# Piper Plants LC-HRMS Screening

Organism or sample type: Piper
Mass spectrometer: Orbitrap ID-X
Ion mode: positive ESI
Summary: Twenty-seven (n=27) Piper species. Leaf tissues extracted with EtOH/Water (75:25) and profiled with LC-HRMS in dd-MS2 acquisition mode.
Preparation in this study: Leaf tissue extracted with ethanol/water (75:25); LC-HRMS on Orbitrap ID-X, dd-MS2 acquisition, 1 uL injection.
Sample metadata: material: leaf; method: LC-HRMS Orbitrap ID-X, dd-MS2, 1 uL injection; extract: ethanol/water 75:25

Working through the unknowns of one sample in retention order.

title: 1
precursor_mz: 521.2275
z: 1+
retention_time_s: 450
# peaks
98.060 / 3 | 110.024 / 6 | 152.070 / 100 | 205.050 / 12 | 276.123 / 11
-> Ion formula probably C29H33N2O7+. Another ion of the same compound would help confirm this. Confidence 0.59.
Annotated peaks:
- 276.123 C15H18NO4+
- 205.050 C11H9O4+
- 152.070 C8H10NO2+
- 110.024 C5H4NO2+

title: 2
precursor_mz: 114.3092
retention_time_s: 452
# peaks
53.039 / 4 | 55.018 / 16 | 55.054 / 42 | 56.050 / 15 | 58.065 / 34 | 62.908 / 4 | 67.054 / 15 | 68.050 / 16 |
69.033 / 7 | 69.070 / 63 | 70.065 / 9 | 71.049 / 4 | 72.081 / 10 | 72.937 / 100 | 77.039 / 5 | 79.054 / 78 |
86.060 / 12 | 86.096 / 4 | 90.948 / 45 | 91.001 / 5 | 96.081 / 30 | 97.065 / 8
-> No formula scored well. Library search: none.

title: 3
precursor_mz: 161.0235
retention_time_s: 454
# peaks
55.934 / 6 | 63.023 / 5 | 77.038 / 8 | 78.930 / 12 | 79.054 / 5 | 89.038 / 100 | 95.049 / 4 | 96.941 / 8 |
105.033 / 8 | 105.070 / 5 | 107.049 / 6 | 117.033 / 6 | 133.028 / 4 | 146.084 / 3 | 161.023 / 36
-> Ion formula probably C9H5O3+. Confidence 0.58.
Annotated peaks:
- 161.023 C9H5O3+ (precursor)
- 117.033 C8H5O+ (loss of CO2)
- 105.033 C7H5O+ (loss of C2O2)
- 89.038 C7H5+ (loss of C2O3)
- 77.038 C6H5+ (loss of C3O3)
- 63.023 C5H3+ (loss of C4H2O3)

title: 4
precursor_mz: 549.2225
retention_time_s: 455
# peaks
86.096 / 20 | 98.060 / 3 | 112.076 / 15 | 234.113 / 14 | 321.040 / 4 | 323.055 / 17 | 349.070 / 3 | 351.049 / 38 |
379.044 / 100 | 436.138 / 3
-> Low-mass fragments fit 112.076 C6H10NO+, 86.096 C5H12N+. Often a marker: 86.096 (leucine or isoleucine immonium); isomers are possible. Candidate ion formulas, none certain: C30H33N2O8+ (score 0.27, explains 100%). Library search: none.

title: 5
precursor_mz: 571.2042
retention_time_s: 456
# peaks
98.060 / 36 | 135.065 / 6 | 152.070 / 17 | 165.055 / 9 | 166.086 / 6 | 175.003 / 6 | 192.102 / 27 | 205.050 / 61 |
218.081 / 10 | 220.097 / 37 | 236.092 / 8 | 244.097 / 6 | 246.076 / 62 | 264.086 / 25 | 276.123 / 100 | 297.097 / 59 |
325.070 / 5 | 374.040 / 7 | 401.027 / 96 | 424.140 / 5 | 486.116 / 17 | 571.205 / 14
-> Low-mass fragments fit 166.086 C9H12NO2+, 152.070 C8H10NO2+, 135.065 C5H11O4+, 98.060 C5H8NO+. No formula scored well. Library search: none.

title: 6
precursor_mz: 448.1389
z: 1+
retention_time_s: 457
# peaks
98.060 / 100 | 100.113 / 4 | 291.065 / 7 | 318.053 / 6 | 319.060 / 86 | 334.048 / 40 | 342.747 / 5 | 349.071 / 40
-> Candidate ion formulas, none certain: C25H22NO7+ (score 0.81, explains 84%). Assuming C25H22NO7+: assigned ions: 349.071 C20H13O6+, 319.060 C19H11O5+, 291.065 C18H11O4+, 98.060 C5H8NO+. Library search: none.

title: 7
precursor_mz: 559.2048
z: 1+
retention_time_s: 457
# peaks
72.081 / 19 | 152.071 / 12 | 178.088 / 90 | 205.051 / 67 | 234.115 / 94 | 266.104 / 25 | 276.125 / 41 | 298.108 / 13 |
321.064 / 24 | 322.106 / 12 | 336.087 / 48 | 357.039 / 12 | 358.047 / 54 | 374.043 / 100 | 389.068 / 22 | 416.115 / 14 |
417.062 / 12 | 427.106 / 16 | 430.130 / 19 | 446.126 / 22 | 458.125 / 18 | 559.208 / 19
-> C29H32N2NaO8+; most likely C29H32N2O8 as [M+Na]+. No structure assigned. Another ion of the same compound would help confirm this. Confidence 0.84.
Annotated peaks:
- 559.208 C29H32N2NaO8+ (precursor)
- 336.087 C19H14NO5+
- 322.106 C19H16NO4+
- 321.064 C19H10N2NaO2+
- 298.108 C18H15N2NaO+•
- 276.125 C18H16N2O+•
- 266.104 C16H14N2O2+•
- 234.115 C16H14N2+•
- 152.071 C8H10NO2+
- 72.081 C4H10N+

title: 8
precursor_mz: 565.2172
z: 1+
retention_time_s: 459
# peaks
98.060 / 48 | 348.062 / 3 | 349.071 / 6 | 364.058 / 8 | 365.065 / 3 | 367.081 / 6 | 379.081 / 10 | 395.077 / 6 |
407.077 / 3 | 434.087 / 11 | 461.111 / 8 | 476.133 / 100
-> Ion formula probably C30H33N2O9+. Another ion of the same compound would help confirm this. Confidence 0.51.
Annotated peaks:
- 476.133 C26H22NO8+ (loss of C4H11NO)
- 434.087 C23H16NO8+
- 379.081 C21H15O7+
- 367.081 C20H15O7+
- 349.071 C20H13O6+
- 98.060 C5H8NO+

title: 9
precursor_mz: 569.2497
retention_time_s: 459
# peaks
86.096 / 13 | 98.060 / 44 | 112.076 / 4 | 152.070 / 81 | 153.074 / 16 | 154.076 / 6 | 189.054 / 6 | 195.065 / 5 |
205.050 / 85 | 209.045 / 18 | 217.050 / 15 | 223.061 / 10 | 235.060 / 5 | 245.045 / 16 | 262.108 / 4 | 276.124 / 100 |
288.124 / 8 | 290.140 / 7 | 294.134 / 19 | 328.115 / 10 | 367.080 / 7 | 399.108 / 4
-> Low-mass fragments fit 152.070 C8H10NO2+, 98.060 C5H8NO+, 86.096 C5H12N+. No formula scored well. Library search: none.

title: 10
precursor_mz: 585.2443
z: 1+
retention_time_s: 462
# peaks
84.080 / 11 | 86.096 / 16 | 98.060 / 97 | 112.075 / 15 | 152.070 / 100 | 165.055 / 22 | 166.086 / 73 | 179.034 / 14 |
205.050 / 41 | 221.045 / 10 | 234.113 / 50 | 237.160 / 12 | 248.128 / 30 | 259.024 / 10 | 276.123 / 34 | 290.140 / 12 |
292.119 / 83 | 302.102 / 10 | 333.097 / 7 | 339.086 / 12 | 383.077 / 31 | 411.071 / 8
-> Low-mass fragments fit 166.086 C9H12NO2+, 152.070 C8H10NO2+, 112.075 C6H10NO+, 98.060 C5H8NO+, 86.096 C5H12N+, 84.080 C5H10N+. Often a marker: 86.096 (leucine or isoleucine immonium); isomers are possible. No formula scored well. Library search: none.

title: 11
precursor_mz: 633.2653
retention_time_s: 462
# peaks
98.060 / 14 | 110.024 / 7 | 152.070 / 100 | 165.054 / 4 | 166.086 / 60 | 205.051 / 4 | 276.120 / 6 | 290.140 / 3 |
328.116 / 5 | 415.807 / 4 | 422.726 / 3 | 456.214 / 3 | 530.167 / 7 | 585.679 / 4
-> Low-mass fragments fit 166.086 C9H12NO2+, 152.070 C8H10NO2+, 110.024 C5H4NO2+, 98.060 C5H8NO+. No formula scored well. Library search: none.

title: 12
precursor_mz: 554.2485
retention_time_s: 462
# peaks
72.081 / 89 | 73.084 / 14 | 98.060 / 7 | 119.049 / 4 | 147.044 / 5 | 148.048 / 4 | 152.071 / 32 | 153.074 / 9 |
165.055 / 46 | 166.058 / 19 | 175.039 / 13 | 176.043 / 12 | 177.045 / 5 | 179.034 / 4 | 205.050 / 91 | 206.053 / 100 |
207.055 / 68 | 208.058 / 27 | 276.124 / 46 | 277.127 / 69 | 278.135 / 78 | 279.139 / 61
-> Low-mass fragments fit 152.071 C8H10NO2+, 98.060 C5H8NO+, 72.081 C4H10N+. No formula scored well. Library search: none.

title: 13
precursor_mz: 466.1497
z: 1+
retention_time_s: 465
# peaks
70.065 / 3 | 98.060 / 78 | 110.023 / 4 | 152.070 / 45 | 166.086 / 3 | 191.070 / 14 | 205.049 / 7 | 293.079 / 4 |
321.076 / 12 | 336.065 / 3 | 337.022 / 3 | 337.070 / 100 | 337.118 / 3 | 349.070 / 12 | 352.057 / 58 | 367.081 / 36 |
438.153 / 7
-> Low-mass fragments fit 152.070 C8H10NO2+, 98.060 C5H8NO+. No formula scored well. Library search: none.

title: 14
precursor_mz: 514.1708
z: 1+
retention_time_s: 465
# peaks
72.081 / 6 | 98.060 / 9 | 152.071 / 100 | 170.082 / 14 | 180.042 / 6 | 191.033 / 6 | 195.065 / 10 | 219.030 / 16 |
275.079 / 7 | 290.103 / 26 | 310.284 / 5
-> Low-mass fragments fit 152.071 C8H10NO2+, 98.060 C5H8NO+, 72.081 C4H10N+. No formula scored well. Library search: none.

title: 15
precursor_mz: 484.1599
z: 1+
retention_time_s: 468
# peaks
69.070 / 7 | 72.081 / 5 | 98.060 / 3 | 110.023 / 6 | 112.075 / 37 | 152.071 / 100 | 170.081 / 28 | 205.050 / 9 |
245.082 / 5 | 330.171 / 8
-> Low-mass fragments fit 170.081 C8H12NO3+, 152.071 C8H10NO2+, 112.075 C6H10NO+, 110.023 C5H4NO2+, 69.070 C5H9+. No formula scored well. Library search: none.
